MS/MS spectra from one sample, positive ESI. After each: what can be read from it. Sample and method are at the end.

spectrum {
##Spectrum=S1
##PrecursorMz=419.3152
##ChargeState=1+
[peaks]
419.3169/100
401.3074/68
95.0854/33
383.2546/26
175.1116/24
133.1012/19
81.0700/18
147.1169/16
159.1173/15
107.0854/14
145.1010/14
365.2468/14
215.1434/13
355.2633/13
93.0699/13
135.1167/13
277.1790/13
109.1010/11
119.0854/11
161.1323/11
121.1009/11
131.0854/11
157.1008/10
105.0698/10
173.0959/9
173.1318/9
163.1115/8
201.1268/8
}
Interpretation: Best ion formula, uncertain: C26H43O4+. RT 4.7 min.
Chance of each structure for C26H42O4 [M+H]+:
CCC1C(=O)C2C3CCC(C(C)CCC(=O)O)C3(C)CCC2C2(C)CCC(O)CC12 0.06
CCOC(=O)CCC(C)C1CCC2C3CC(=O)C4CC(O)CCC4(C)C3CCC12C (in silico) 0.05
Maxacalcitol, C=C1C(=CC=C2CCCC3(C)C2CCC3C(C)OCCC(C)(C)O)CC(O)CC1O 0.03
something else 0.86
Fragment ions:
81.0700 C6H9+
93.0699 C7H9+
95.0854 C7H11+
105.0698 C8H9+
107.0854 C8H11+
109.1010 C8H13+
119.0854 C9H11+
121.1009 C9H13+
131.0854 C10H11+
133.1012 C10H13+
135.1167 C10H15+
145.1010 C11H13+
147.1169 C11H15+
157.1008 C12H13+
159.1173 C12H15+
161.1323 C12H17+
163.1115 C11H15O+
173.0959 C12H13O+
173.1318 C13H17+
175.1116 C12H15O+
201.1268 C14H17O+
215.1434 C15H19O+
277.1790 C17H25O3+
355.2633 C24H35O2+ loss of C2H8O2
401.3074 C26H41O3+ loss of H2O
419.3169 C26H43O4+ (precursor)

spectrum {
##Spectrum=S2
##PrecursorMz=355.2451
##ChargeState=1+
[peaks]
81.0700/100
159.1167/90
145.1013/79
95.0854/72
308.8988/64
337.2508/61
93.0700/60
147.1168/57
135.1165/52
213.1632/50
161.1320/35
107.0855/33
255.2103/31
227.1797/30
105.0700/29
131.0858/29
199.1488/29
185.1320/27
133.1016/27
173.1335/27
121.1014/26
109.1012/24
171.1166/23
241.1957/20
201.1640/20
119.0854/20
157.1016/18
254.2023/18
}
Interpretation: Fragments with one fitting formula: 171.1166 C13H15+, 161.1320 C12H17+, 159.1167 C12H15+, 157.1016 C12H13+, 147.1168 C11H15+, 145.1013 C11H13+, 135.1165 C10H15+, 133.1016 C10H13+, 131.0858 C10H11+, 121.1014 C9H13+, 119.0854 C9H11+, 109.1012 C8H13+, 107.0855 C8H11+, 105.0700 C8H9+, 95.0854 C7H11+, 93.0700 C7H9+, 81.0700 C6H9+. No formula scored well. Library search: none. RT 4.6 min.

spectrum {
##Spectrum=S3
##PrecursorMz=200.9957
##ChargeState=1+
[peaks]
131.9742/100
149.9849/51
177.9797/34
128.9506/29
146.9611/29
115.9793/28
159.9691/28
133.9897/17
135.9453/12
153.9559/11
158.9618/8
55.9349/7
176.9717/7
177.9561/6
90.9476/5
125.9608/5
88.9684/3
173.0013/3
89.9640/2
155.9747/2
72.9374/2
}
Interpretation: Reads as inorganic or metal-containing ion. RT 4.7 min.

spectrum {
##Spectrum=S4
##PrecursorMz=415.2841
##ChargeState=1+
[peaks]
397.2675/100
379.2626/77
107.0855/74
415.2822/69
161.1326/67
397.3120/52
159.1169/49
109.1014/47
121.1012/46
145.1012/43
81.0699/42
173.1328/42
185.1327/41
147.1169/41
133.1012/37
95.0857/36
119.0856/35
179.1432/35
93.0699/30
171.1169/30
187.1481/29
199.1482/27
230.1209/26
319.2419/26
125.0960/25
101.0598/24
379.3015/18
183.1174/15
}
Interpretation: C24H40NaO4+; most likely C24H40O4 as [M+Na]+. No structure assigned. Likely class: Steroids and steroid derivatives. RT 4.6 min.
Chance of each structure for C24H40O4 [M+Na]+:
Isodeoxycholic acid, CC(CCC(=O)O)C1CCC2C3C(O)CC4CCCCC4(C)C3CC(O)C12C 0.11
Deoxycholic acid, CC(CCC(=O)O)C1CCC2C3CCC4CC(O)CCC4(C)C3CC(O)C12C 0.07
3alpha,7alpha,12alpha-Trihydroxy-5beta-cholan-24-al, CC(CCC=O)C1CCC2C3C(O)CC4CC(O)CCC4(C)C3CC(O)C12C 0.06
CC(CCC(=O)O)C1CCC2C3CCC4CC(O)CCC4(C)C3C(O)CC12C 0.05
Avideoxycholic acid, CC(CCC(=O)O)C1C(O)CC2C3CCC4CC(O)CCC4(C)C3CCC21C 0.05
something else 0.66
Fragment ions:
81.0699 C6H9+
93.0699 C7H9+
95.0857 C7H11+
101.0598 C5H9O2+
107.0855 C8H11+
109.1014 C8H13+
119.0856 C9H11+
121.1012 C9H13+
125.0960 C8H13O+
133.1012 C10H13+
145.1012 C11H13+
147.1169 C11H15+
159.1169 C12H15+
161.1326 C12H17+
171.1169 C13H15+
173.1328 C13H17+
179.1432 C12H19O+
183.1174 C14H15+
185.1327 C14H17+
187.1481 C14H19+
199.1482 C15H19+
319.2419 C24H31+ loss of H9NaO4
415.2822 C24H40NaO4+ (precursor)

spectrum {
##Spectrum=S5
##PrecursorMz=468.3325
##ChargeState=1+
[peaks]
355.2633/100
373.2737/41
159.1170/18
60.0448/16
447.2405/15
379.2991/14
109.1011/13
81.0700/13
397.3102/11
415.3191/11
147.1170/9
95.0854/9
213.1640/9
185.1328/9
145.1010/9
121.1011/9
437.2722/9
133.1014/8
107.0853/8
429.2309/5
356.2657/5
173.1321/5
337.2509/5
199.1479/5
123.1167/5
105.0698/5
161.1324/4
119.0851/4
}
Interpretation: C26H46NO6+; most likely C26H42O6 as [M+NH4]+. No structure assigned. Likely class: Steroids and steroid derivatives. RT 4.7 min.
Fragment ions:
81.0700 C6H9+
95.0854 C7H11+
105.0698 C8H9+
107.0853 C8H11+
109.1011 C8H13+
119.0851 C9H11+
121.1011 C9H13+
123.1167 C9H15+
133.1014 C10H13+
145.1010 C11H13+
147.1170 C11H15+
159.1170 C12H15+
161.1324 C12H17+
173.1321 C13H17+
185.1328 C14H17+
199.1479 C15H19+
213.1640 C16H21+
337.2509 C24H33O+
355.2633 C24H35O2+
373.2737 C24H37O3+ loss of C2H9NO3

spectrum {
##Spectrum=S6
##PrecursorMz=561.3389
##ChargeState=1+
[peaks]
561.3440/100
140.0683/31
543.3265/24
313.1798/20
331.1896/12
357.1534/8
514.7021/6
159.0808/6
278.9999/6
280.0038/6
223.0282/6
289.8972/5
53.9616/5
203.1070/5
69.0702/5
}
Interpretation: Best ion formula, uncertain: C32H49O8+. This scan alone may not settle the call. RT 4.6 min.

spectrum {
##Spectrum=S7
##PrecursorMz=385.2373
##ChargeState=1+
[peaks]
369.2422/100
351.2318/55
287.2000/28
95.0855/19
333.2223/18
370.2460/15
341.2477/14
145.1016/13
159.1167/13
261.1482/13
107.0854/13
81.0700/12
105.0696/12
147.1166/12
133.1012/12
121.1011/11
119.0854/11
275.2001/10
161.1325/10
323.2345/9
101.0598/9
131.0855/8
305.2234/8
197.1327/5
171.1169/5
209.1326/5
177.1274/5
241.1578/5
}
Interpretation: Best ion formula, uncertain: C24H33O4+. RT 4.7 min.
Fragment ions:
81.0700 C6H9+
95.0855 C7H11+
101.0598 C5H9O2+
105.0696 C8H9+
107.0854 C8H11+
119.0854 C9H11+
121.1011 C9H13+
131.0855 C10H11+
133.1012 C10H13+
145.1016 C11H13+
147.1166 C11H15+
159.1167 C12H15+
161.1325 C12H17+
171.1169 C13H15+
177.1274 C12H17O+
197.1327 C15H17+
209.1326 C16H17+
241.1578 C17H21O+
261.1482 C16H21O3+
275.2001 C18H27O2+
287.2000 C19H27O2+ loss of C5H6O2
341.2477 C23H33O2+ loss of CO2

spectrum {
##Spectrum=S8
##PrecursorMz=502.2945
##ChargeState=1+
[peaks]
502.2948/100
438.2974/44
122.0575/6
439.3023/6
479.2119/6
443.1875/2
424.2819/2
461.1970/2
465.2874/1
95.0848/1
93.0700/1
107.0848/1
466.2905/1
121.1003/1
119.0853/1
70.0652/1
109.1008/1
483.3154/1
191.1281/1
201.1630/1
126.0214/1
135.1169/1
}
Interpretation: Tentative formulas, best first: C24H44N3O6S+, score 0.08. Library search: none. RT 4.7 min.

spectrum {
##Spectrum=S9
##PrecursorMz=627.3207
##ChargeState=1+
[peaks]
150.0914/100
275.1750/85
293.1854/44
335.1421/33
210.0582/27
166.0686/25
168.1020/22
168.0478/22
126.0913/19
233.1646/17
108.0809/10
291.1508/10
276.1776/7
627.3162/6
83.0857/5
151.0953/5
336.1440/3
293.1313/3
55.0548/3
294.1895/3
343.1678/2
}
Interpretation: Best ion formula, uncertain: C33H47N4O6S+. RT 4.6 min.
Fragment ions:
83.0857 C6H11+
108.0809 C7H10N+
126.0913 C7H12NO+
150.0914 C9H12NO+
166.0686 C9H12NS+
168.0478 C8H10NOS+
168.1020 C9H14NO2+
210.0582 C10H12NO2S+
233.1646 C14H21N2O+
275.1750 C16H23N2O2+
291.1508 C19H19N2O+
293.1854 C16H25N2O3+
627.3162 C33H47N4O6S+ (precursor)

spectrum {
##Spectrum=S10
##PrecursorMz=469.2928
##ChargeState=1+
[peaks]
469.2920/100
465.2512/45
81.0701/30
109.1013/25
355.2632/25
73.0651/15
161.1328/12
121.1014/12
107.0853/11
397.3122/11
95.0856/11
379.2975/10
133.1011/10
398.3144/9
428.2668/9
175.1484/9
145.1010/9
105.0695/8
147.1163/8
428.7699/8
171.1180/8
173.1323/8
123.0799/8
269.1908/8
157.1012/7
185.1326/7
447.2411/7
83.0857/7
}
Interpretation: Best ion formula, uncertain: C27H42NaO5+. Another ion of the same compound would help confirm this. RT 4.8 min.
Fragment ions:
73.0651 C4H9O+
81.0701 C6H9+
83.0857 C6H11+
95.0856 C7H11+
105.0695 C8H9+
107.0853 C8H11+
109.1013 C8H13+
121.1014 C9H13+
123.0799 C8H11O+
133.1011 C10H13+
145.1010 C11H13+
147.1163 C11H15+
157.1012 C12H13+
161.1328 C12H17+
173.1323 C13H17+
175.1484 C13H19+
185.1326 C14H17+
269.1908 C19H25O+
355.2632 C24H35O2+
379.2975 C25H40NaO+ loss of C2H2O4
469.2920 C27H42NaO5+ (precursor)

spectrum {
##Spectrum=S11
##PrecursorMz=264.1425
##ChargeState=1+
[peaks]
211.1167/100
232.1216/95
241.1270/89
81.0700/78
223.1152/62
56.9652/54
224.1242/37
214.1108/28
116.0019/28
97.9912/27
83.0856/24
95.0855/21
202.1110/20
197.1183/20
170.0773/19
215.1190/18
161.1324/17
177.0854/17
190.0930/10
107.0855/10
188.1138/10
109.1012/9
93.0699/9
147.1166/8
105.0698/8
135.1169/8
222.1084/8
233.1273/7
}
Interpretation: Fragments with one fitting formula: 161.1324 C12H17+, 147.1166 C11H15+, 135.1169 C10H15+, 109.1012 C8H13+, 107.0855 C8H11+, 105.0698 C8H9+, 95.0855 C7H11+, 93.0699 C7H9+, 83.0856 C6H11+, 81.0700 C6H9+. No formula scored well. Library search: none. RT 4.6 min.

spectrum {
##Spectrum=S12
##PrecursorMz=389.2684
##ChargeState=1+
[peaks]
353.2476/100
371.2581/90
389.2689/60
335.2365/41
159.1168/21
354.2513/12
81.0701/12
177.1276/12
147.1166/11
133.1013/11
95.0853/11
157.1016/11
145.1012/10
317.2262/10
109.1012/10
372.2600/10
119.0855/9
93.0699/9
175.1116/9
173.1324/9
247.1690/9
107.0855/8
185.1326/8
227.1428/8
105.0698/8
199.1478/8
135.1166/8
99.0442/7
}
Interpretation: Likely CC(CCC(=O)O)C1CCC2C3C(O)C(O)C4CC(O)CCC4(C)C3CC(O)C12C or a close isomer (C24H40O6, [M+H-2H2O]+). Likely class: Steroids and steroid derivatives. RT 4.6 min.
Chance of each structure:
3beta,7alpha,12alpha-Trihydroxychol-5-en-24-oic Acid, CC(CCC(=O)O)C1CCC2C3C(O)C=C4CC(O)CCC4(C)C3CC(O)C12C as [M+H-H2O]+ 0.11
CC(CCC(=O)O)C1CCC2C3C(O)C(O)C4CC(O)CCC4(C)C3CC(O)C12C as [M+H-2H2O]+ 0.05
CC(CCC(=O)O)C1CCC2C3C(=O)C(O)C4CC(O)CCC4(C)C3CCC12C as [M+H-H2O]+ 0.04
something else 0.80
Fragment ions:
81.0701 C6H9+
93.0699 C7H9+
95.0853 C7H11+
99.0442 C5H7O2+
105.0698 C8H9+
107.0855 C8H11+
109.1012 C8H13+
119.0855 C9H11+
133.1013 C10H13+
135.1166 C10H15+
145.1012 C11H13+
147.1166 C11H15+
157.1016 C12H13+
159.1168 C12H15+
173.1324 C13H17+
175.1116 C12H15O+
177.1276 C12H17O+
185.1326 C14H17+
199.1478 C15H19+
227.1428 C16H19O+
247.1690 C16H23O2+
317.2262 C24H29+ loss of H8O4
335.2365 C24H31O+ loss of 3 H2O
353.2476 C24H33O2+ loss of 2 H2O
371.2581 C24H35O3+ loss of H2O
389.2689 C24H37O4+ (precursor)

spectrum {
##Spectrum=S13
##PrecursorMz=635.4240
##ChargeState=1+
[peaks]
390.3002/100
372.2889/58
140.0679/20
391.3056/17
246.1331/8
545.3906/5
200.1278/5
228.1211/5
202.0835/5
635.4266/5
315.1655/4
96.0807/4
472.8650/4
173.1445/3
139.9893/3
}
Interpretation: Tentative formulas, best first: C33H60N2NaO8+, score 0.36. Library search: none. RT 4.7 min.

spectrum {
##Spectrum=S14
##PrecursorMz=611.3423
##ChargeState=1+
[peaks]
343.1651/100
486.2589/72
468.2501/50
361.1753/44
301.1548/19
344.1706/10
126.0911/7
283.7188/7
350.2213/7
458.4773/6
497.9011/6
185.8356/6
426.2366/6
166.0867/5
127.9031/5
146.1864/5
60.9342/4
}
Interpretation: C33H47N4O7+; most likely C33H46N4O7 as [M+H]+. No structure assigned. Likely class: Tetrapyrroles and derivatives. RT 4.7 min.
Fragment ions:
126.0911 C7H12NO+
166.0867 C9H12NO2+
301.1548 C17H21N2O3+
343.1651 C19H23N2O4+
350.2213 C22H28N3O+
361.1753 C19H25N2O5+
468.2501 C26H34N3O5+
486.2589 C26H36N3O6+

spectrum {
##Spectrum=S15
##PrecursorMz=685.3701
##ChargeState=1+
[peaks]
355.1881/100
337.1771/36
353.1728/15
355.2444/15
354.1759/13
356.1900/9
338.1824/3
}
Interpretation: Tentative formulas, best first: C37H53N2O10+, score 0.10. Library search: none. RT 4.6 min.

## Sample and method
Sample origin: Rattus norvegicus
Mass spectrometer: maXis
Method: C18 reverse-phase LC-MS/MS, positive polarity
Material: feces
Title: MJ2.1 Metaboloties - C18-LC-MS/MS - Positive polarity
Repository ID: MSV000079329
